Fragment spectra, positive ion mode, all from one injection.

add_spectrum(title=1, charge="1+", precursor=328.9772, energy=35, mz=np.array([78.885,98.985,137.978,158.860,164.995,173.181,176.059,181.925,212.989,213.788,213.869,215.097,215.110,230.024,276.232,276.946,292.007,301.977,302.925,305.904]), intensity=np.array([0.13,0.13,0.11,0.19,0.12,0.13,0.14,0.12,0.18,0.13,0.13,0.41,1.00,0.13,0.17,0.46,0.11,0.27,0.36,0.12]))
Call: Reads as inorganic or metal-containing ion. A better scan would help confirm this. Eluted at 19.6 min.

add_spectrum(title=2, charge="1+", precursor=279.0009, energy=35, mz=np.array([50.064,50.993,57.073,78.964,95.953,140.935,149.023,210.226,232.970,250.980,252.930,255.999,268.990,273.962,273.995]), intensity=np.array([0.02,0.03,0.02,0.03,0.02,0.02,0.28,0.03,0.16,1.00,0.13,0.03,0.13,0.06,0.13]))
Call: Reads as inorganic or metal-containing ion. Eluted at 19.7 min.

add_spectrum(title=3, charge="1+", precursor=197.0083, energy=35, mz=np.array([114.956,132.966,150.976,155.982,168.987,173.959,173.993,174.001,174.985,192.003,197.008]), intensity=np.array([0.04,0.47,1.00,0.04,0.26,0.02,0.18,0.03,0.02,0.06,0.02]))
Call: Reads as inorganic or metal-containing ion. Eluted at 19.7 min.

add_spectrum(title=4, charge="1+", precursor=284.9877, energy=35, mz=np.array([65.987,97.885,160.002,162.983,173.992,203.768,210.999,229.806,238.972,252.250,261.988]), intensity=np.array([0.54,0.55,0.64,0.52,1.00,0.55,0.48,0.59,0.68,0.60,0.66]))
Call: Reads as inorganic or metal-containing ion. Eluted at 19.7 min.

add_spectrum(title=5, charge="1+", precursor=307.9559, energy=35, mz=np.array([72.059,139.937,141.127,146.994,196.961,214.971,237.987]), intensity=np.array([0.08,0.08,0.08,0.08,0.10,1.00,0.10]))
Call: Reads as inorganic or metal-containing ion. A better scan would help confirm this. Eluted at 19.7 min.

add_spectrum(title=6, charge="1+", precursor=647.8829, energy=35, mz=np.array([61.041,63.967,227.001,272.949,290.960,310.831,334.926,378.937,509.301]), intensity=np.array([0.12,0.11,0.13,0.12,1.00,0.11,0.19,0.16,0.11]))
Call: Reads as inorganic or metal-containing ion. Eluted at 19.8 min.

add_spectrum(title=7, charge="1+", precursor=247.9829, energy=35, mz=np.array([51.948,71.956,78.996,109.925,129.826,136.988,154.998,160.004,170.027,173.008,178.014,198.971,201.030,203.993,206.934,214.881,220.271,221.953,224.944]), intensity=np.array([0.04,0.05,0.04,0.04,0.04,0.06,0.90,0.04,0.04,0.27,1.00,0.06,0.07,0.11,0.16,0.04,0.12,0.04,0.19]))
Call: Neutral losses: CO2 to 203.993. By mass alone: 173.008 C6H5O6+. Formula: undetermined. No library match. Eluted at 19.8 min.

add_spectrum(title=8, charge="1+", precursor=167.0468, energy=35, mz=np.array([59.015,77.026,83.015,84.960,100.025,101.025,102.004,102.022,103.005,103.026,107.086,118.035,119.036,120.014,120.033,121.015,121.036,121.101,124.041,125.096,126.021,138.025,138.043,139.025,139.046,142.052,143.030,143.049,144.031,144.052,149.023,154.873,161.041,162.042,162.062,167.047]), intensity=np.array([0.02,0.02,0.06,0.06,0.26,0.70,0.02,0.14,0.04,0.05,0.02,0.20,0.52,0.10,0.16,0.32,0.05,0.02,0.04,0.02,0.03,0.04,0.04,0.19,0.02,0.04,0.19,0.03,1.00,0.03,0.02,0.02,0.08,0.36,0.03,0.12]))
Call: Formula: undetermined. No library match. The spectrum may be mixed. Eluted at 19.8 min.

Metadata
Mass spectrometer: Q Exactive
Material: marine particulate matter on filter
Treatment: 13C7,15N-labelled homarine
Setting: Puget Sound seawater, 8 m depth, summer
Method: HILIC positive mode DDA
Latitude and longitude as deposited: 48.15 N, 123.01 W
Dose: 90 nM
Time: 0 hours
Data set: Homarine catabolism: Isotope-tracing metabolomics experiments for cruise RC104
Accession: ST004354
